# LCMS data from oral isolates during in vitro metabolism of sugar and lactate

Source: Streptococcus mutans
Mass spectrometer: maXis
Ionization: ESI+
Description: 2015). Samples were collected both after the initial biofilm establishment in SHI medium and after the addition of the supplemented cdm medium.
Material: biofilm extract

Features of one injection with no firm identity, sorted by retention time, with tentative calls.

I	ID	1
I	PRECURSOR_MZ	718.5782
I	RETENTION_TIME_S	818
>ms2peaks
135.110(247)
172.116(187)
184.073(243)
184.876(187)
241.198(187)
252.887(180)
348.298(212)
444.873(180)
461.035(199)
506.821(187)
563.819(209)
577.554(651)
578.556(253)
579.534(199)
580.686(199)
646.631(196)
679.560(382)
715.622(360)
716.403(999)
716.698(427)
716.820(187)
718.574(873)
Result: Best ion formula, uncertain: C40H81NO7P+.

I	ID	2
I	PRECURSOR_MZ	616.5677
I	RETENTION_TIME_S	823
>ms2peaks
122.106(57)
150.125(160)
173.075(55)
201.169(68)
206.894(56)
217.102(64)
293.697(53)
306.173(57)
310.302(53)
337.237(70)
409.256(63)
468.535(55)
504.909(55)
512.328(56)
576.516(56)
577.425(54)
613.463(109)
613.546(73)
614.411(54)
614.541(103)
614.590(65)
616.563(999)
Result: Best ion formula, uncertain: C38H75NNaO3+. Another ion of the same compound would help confirm this.

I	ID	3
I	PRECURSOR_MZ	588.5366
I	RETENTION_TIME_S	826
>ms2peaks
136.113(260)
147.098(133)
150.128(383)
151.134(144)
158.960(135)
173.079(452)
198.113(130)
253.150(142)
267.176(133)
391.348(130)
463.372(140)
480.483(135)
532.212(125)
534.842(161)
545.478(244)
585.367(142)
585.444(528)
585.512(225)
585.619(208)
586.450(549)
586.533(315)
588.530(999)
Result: The ion is C36H71NNaO3+. Another ion of the same compound would help confirm this.

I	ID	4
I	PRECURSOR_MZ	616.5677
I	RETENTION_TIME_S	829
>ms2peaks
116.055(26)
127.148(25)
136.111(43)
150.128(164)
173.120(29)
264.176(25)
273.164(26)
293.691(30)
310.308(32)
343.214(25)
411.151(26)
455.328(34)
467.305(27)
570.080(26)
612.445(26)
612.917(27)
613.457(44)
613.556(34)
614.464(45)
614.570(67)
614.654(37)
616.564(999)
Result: Best ion formula, uncertain: C38H75NNaO3+. Another ion of the same compound would help confirm this.

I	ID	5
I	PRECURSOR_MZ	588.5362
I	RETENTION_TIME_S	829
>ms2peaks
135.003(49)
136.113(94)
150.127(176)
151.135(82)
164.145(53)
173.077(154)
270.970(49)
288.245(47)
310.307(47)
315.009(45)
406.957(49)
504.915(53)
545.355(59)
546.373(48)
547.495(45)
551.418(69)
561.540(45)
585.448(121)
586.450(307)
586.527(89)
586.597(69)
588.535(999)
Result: The ion is C36H71NNaO3+. Another ion of the same compound would help confirm this.

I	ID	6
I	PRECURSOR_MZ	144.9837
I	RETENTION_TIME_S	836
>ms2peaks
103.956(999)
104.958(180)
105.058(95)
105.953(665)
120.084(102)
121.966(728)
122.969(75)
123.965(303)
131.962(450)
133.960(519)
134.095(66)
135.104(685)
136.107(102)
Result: Reads as inorganic or metal-containing ion. (p = 0.80)

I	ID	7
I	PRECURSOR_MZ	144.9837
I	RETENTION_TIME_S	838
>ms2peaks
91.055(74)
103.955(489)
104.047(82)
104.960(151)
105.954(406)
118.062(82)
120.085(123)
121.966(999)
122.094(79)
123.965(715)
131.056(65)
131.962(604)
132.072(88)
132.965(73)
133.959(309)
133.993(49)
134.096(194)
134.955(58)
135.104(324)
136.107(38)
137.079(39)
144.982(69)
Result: Reads as inorganic or metal-containing ion. (p = 0.80)

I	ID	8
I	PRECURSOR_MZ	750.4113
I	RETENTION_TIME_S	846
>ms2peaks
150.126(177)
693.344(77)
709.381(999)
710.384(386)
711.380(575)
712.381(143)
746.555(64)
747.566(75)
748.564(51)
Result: Candidate ion formulas, none certain: C39H60NO13+ 0.08. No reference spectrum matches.

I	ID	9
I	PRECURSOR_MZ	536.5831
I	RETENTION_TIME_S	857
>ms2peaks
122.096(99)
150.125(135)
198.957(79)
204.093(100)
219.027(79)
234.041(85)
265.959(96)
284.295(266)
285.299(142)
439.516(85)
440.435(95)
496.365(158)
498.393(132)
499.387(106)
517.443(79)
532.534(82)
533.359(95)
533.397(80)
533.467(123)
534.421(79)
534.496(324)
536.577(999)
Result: Best ion formula, uncertain: C36H74NO+. A better scan would help confirm this.

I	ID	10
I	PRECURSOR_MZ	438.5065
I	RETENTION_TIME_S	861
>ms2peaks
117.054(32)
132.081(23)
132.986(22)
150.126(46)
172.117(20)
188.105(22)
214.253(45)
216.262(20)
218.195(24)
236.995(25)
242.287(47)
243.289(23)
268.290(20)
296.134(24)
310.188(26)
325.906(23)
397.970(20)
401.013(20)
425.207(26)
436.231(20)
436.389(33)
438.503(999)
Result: Best ion formula, uncertain: C30H64N+. A better scan would help confirm this.

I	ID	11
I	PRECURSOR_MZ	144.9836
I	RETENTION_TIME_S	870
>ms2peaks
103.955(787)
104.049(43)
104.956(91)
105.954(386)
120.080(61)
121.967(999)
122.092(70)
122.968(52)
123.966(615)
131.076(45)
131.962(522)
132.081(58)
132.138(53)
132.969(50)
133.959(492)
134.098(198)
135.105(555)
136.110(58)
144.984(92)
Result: Reads as inorganic or metal-containing ion. (p = 0.80)
